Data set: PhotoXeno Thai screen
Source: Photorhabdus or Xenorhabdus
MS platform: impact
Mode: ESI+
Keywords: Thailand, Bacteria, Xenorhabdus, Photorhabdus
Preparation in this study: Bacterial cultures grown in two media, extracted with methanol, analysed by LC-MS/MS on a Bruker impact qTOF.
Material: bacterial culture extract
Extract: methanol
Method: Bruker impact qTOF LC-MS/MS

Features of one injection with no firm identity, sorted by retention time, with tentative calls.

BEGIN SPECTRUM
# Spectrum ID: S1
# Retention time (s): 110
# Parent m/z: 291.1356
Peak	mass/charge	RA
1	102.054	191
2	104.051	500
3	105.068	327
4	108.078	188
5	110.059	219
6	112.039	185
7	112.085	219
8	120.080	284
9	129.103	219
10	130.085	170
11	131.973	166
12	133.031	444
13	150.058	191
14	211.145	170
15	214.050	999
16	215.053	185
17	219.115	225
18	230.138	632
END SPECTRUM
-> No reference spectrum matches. Formula candidates: C12H23N2O4S+ (87% of fragment height). Fragments with one fitting formula: 112.039 C5H6NO2+, 102.054 C4H8NO2+.

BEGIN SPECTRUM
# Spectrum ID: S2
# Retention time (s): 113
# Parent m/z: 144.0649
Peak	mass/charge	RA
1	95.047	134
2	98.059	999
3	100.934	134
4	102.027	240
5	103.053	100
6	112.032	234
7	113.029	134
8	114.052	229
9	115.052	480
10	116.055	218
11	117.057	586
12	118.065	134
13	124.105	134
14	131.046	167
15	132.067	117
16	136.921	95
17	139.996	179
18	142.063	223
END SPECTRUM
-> Tentative composition C6H10NO3+. Much of the strong signal is not assigned to this ion.

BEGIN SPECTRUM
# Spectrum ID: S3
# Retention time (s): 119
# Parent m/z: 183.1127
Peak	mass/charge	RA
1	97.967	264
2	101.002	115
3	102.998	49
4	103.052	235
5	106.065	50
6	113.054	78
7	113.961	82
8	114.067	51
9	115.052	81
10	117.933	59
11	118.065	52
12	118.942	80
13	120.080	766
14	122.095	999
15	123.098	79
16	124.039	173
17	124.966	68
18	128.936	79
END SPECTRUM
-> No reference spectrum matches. Formula candidates: C9H15N2O2+ (52% of fragment height). Precursor loses C3H9N to 124.039.

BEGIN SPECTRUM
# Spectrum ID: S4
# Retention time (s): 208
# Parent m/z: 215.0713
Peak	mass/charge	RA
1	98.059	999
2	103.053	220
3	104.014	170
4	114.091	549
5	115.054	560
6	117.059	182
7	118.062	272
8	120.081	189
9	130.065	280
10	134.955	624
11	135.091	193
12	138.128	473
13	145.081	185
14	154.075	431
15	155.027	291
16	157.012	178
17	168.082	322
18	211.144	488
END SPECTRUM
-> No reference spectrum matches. No formula scored well.

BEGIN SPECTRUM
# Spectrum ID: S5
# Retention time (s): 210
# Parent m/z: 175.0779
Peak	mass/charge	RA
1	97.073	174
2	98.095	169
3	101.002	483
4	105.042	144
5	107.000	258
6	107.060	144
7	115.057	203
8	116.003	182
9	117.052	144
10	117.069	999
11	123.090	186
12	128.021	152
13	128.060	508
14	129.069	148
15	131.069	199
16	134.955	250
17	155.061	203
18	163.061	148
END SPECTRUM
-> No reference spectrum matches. No formula scored well. Precursor loses C2H4O2 to 115.057. Fragments with one fitting formula: 98.095 C6H12N+.

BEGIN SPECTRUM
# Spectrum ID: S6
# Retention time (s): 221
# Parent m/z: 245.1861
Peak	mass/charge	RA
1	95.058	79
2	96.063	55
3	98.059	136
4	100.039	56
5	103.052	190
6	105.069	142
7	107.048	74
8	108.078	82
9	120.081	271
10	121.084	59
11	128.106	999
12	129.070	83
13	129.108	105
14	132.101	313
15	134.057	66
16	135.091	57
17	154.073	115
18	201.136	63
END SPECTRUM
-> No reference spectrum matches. Formula candidates: C12H25N2O3+ (76% of fragment height).

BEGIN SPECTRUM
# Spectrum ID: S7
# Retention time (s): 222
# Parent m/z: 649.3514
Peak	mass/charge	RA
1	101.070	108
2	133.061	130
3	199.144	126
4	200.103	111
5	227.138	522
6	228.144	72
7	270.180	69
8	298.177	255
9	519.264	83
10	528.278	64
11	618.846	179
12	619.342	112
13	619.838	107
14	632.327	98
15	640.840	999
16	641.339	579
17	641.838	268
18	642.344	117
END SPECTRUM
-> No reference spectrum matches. No formula scored well. Precursor loses CH2O to 619.342. Fragments with one fitting formula: 101.070 C4H9N2O+.

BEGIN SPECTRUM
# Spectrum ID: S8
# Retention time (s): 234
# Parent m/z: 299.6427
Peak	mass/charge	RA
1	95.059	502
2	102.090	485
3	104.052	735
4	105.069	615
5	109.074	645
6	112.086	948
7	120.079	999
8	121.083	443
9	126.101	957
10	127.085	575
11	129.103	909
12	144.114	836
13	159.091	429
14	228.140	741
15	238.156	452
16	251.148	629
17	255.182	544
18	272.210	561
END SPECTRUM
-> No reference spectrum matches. No formula scored well.

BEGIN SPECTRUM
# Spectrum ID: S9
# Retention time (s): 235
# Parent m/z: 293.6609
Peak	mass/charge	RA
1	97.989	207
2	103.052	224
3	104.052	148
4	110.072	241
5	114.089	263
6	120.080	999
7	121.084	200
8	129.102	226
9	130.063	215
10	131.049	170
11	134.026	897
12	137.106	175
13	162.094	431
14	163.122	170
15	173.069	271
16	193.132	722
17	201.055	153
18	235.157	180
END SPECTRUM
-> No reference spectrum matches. No formula scored well.

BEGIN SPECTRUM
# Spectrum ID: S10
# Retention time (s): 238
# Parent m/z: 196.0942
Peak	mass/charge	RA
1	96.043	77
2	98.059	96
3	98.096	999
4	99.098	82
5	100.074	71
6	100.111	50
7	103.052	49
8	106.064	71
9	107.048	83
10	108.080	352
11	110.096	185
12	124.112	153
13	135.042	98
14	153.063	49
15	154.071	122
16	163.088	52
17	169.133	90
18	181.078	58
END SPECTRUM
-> Likely formula C8H15NO3 ([M+Na]+, ion C8H15NNaO3+). This ion alone may not settle the call. Confidence 0.85.
Peak formulas, by exact mass: m/z 98.059 C5H8NO+; m/z 98.096 C6H12N+; m/z 100.074 C5H10NO+; m/z 100.111 C6H14N+; m/z 110.096 C7H12N+; m/z 135.042 C6H8NaO2+

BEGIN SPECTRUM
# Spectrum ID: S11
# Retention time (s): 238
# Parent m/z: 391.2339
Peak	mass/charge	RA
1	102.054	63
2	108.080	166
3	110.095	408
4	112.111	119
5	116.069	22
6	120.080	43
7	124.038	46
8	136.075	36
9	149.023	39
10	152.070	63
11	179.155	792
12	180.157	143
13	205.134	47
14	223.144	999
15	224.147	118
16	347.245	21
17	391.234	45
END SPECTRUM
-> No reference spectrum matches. No formula scored well. Fragments with one fitting formula: 112.111 C7H14N+, 102.054 C4H8NO2+.

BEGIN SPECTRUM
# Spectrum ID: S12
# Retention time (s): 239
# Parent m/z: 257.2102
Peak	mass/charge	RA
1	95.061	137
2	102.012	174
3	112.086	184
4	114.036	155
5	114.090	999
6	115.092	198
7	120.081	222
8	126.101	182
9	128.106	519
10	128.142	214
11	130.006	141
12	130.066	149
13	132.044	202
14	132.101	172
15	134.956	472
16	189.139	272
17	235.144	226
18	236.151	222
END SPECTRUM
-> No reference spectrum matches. No formula scored well.

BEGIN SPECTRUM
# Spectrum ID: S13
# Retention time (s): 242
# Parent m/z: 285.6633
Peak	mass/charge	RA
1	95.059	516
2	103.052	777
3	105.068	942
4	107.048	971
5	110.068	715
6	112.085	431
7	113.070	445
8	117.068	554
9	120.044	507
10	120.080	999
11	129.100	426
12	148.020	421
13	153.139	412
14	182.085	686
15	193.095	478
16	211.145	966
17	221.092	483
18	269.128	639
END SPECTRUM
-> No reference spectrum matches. No formula scored well.

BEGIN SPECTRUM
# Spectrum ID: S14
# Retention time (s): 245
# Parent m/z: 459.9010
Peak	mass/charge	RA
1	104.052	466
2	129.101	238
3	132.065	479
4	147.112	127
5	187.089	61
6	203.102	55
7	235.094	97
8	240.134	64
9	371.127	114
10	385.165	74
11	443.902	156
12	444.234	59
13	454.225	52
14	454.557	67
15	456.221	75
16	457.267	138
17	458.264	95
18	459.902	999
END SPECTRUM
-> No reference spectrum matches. No formula scored well.

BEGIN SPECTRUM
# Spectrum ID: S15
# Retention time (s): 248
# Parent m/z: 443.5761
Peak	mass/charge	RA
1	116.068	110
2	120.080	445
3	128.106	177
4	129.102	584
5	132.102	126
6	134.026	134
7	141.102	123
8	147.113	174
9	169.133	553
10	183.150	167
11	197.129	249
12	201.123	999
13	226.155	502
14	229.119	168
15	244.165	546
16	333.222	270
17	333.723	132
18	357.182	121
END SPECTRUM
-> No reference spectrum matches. No formula scored well. Fragments with one fitting formula: 116.068 C5H10NO2+.
